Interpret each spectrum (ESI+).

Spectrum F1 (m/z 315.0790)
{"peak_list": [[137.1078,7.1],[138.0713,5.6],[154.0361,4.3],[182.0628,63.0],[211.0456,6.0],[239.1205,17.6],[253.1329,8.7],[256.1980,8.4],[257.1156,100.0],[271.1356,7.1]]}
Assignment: Best ion formula, uncertain: C10H16N2NaO8+. A better scan would help confirm this. Much of the strong signal is not assigned to this ion. Eluted at 2.8 min.

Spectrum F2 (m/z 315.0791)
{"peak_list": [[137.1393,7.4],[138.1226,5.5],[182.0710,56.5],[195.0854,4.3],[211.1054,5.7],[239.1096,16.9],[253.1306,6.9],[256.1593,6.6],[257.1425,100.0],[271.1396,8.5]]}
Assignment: Best ion formula, uncertain: C10H16N2NaO8+. A better scan would help confirm this. Much of the strong signal is not assigned to this ion. Eluted at 2.8 min.

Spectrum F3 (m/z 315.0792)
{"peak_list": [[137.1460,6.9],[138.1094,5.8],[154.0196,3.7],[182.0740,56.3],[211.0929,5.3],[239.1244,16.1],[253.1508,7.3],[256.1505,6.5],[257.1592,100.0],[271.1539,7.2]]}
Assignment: Best ion formula, uncertain: C10H16N2NaO8+. A better scan would help confirm this. Much of the strong signal is not assigned to this ion. Eluted at 2.8 min.

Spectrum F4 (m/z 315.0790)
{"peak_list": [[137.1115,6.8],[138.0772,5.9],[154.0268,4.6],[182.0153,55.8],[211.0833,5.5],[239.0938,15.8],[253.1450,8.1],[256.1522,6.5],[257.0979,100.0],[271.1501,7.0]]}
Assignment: Best ion formula, uncertain: C10H16N2NaO8+. A better scan would help confirm this. Much of the strong signal is not assigned to this ion. Eluted at 2.9 min.

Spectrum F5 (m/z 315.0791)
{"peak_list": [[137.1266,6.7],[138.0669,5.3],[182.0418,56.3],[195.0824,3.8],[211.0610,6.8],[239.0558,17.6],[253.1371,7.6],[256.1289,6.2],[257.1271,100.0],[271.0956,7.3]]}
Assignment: Composition C10H16N2NaO8+; not identified further. A better scan would help confirm this. Much of the strong signal is not assigned to this ion. Eluted at 2.9 min.

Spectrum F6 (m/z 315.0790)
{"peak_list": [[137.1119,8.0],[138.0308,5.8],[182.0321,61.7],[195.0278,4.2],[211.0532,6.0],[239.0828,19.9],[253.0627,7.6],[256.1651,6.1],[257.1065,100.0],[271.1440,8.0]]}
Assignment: Best ion formula, uncertain: C10H16N2NaO8+. A better scan would help confirm this. Much of the strong signal is not assigned to this ion. Eluted at 2.8 min.

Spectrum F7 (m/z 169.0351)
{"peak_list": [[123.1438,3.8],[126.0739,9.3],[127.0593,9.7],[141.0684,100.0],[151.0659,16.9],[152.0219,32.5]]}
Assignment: Best ion formula, uncertain: C5H5N4O3+. A better scan would help confirm this. Much of the strong signal is not assigned to this ion. Eluted at 2.9 min.

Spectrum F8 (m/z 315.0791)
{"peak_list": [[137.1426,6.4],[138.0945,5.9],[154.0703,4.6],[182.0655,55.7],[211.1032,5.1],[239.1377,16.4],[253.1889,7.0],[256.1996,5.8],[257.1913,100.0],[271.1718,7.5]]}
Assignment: Best ion formula, uncertain: C10H16N2NaO8+. A better scan would help confirm this. Much of the strong signal is not assigned to this ion. Eluted at 2.9 min.

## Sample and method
Organism: Homo sapiens
Acquired on: LTQ Orbitrap Velos (Thermo Scientific)
Preparation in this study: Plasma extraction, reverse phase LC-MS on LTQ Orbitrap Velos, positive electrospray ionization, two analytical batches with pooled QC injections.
This injection: material: maternal plasma
Project: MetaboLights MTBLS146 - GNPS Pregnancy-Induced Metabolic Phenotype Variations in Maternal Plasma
